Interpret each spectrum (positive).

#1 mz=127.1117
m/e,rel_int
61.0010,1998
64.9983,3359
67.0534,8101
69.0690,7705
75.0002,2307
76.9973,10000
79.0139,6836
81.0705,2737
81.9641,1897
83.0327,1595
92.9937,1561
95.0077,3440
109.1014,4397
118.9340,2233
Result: Ion formula probably C8H15O+. This ion alone may not settle the call. Much of the strong signal is not assigned to this ion. tR 9.5 min.

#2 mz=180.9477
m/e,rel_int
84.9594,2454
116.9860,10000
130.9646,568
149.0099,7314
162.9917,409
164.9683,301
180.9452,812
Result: Likely inorganic or metal-containing ion. Confidence 0.80. tR 9.6 min.

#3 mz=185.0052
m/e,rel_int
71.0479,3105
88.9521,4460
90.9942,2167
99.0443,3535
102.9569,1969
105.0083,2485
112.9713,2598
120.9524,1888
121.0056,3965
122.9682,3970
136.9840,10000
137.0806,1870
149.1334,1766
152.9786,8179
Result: Precursor loses CH4O to 152.9786. tR 9.6 min.

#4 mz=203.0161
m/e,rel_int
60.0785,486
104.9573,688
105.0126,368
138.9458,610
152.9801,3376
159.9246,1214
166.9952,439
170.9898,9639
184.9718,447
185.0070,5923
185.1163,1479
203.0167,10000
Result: Ion formula probably C5H8NaO7+. The call may need more than this one scan. Confidence 0.63. tR 9.6 min.
Peak formulas, by exact mass: 203.0167 precursor; 185.0070 C5H6NaO6+; 170.9898 C4H4NaO6+
Chance of each structure for C5H8O7 [M+Na]+: COC(O)(C(=O)O)C(O)C(=O)O (in silico) (7%); COC(=O)C(O)C(O)(O)C(=O)O (in silico) (3%); something else (90%)

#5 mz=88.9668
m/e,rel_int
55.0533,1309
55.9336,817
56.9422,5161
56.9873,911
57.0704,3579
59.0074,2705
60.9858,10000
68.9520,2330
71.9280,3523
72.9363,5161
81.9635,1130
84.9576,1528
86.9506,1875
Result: Likely inorganic or metal-containing ion. Confidence 0.80. tR 9.6 min.

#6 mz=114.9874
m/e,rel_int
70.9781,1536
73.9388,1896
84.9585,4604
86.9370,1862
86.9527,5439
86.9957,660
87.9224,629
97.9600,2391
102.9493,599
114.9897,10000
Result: Likely inorganic or metal-containing ion. Confidence 0.80. tR 9.7 min.

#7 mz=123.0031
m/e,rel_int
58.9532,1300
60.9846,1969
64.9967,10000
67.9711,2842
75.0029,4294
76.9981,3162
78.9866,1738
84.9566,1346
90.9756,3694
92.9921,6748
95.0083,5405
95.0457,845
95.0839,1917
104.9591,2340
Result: Likely inorganic or metal-containing ion. This scan alone may not settle the call. Confidence 0.64. tR 9.7 min.

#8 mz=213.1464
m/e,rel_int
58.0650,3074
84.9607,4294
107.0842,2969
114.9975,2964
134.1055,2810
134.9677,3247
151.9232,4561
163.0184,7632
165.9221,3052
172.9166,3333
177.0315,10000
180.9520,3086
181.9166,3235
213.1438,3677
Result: No annotation. tR 9.8 min.

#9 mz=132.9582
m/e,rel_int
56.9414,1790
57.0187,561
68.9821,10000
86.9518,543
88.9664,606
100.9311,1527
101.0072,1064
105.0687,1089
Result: Likely inorganic or metal-containing ion. Confidence 0.80. tR 9.8 min.

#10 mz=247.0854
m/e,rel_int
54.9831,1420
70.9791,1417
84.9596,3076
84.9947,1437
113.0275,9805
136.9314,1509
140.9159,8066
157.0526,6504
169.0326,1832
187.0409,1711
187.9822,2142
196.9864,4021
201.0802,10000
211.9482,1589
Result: Probably not a sample metabolite as such: calcium adduct ion, CaC9H19O5+. This scan alone may not settle the call. Confidence 0.73. tR 9.9 min.

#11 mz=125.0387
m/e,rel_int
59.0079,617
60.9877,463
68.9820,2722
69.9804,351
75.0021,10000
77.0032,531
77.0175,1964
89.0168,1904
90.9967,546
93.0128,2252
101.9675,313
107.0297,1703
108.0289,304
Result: Probably not a sample metabolite as such: aluminium adduct ion, AlC2H10O4+. Confidence 0.68. tR 9.9 min.

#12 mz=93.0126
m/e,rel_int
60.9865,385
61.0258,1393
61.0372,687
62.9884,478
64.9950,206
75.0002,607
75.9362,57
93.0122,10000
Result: Ion formula probably CH5N2OS+. This scan alone may not settle the call. tR 9.9 min.

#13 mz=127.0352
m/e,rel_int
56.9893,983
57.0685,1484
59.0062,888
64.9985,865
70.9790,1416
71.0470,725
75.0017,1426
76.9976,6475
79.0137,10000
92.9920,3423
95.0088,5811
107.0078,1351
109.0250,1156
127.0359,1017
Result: Probably not a sample metabolite as such: magnesium adduct ion, MgC3H7N2O2+. Confidence 0.71. tR 9.9 min.

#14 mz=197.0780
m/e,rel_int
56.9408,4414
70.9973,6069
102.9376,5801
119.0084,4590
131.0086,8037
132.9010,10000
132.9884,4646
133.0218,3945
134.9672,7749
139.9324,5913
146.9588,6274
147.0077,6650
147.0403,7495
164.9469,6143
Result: Composition C8H14NaO4+; not identified further. This ion alone may not settle the call. Much of the strong signal is not assigned to this ion. tR 9.9 min.

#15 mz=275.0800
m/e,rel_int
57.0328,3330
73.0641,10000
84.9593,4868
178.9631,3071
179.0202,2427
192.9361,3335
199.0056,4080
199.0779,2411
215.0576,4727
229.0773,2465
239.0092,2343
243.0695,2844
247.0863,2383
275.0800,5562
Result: Precursor loses C2H4O2 to 215.0576. Fragments with one fitting formula: 57.0328 C3H5O+. tR 9.9 min.

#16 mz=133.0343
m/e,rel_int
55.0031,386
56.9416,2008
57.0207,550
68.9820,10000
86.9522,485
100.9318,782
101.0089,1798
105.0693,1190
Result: Probably not a sample metabolite as such: magnesium adduct ion, MgC3H9O4+. Confidence 0.74. tR 10.0 min.

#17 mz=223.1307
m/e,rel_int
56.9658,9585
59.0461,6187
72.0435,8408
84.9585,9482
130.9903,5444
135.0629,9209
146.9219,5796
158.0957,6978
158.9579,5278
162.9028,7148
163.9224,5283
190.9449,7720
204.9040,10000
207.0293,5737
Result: Fragments with one fitting formula: 72.0435 C3H6NO+. tR 10.0 min.

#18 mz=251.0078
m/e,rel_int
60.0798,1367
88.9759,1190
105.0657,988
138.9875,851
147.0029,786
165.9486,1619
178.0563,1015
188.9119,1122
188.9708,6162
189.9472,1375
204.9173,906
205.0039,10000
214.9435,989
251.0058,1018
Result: No annotation. tR 10.0 min.

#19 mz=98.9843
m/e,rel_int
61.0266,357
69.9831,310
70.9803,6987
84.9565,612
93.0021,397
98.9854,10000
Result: Likely inorganic or metal-containing ion. Confidence 0.80. tR 10.1 min.

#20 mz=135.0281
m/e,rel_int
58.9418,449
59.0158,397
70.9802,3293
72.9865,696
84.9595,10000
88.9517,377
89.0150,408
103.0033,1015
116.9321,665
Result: Likely inorganic or metal-containing ion. Confidence 0.80. tR 10.1 min.

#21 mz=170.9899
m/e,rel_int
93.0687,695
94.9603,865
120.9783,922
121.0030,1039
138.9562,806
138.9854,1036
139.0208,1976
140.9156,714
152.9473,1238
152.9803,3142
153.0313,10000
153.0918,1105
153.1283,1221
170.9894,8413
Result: Probably not a sample metabolite as such: calcium adduct ion, CaC4H7N2OS+. Confidence 0.69. tR 10.1 min.

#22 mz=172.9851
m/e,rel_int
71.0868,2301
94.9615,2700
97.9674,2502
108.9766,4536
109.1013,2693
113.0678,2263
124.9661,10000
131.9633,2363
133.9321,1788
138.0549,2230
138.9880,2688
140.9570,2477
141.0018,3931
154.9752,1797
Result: Precursor loses H2O to 154.9752. tR 10.1 min.

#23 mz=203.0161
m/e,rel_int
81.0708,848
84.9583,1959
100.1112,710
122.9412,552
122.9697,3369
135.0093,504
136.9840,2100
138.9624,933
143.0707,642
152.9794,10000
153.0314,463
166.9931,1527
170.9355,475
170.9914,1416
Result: Likely inorganic or metal-containing ion. Confidence 0.80. tR 10.2 min.

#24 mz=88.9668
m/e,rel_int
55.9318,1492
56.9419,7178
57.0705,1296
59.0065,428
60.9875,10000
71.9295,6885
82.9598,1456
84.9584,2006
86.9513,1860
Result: Likely inorganic or metal-containing ion. Confidence 0.80. tR 10.2 min.

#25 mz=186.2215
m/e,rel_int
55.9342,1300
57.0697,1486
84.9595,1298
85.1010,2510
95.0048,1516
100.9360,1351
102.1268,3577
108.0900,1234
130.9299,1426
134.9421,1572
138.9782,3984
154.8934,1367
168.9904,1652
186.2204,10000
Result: Ion formula probably C12H28N+. tR 10.2 min.

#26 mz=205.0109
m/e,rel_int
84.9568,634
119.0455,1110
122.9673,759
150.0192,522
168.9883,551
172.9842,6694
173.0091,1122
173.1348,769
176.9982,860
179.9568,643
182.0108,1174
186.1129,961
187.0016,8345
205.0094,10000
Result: Ion formula probably C3H10O8P+. This ion alone may not settle the call. Confidence 0.60. tR 10.2 min.
Peak formulas, by exact mass: 205.0094 precursor; 187.0016 C3H8O7P+; 172.9842 C2H6O7P+

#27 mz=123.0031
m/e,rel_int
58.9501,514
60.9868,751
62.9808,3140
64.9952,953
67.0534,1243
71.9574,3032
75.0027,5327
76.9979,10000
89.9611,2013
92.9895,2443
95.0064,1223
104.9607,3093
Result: Precursor loses CH2O2 to 76.9979, C2H4O2 to 62.9808. tR 10.3 min.

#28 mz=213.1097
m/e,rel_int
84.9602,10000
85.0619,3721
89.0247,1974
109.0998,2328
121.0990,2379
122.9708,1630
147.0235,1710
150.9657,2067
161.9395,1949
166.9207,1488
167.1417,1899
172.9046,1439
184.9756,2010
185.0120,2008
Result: No annotation. tR 10.3 min.

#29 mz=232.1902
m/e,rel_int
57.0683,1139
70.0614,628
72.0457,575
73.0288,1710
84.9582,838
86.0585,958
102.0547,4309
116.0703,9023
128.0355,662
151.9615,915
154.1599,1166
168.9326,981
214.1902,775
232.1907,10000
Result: Ion formula probably C12H26NO3+. Confidence 0.60. tR 10.3 min.
Peak formulas, by exact mass: 232.1907 precursor; 154.1599 C10H20N+; 116.0703 C5H10NO2+; 102.0547 C4H8NO2+; 73.0288 C3H5O2+; 72.0457 C3H6NO+

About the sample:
Instrument: 6545 Q-TOF LC/MS
Sample metadata: run type: blank
Data set: Untargeted metabolomics of mice BALF (treatment of ARDS with EVs)
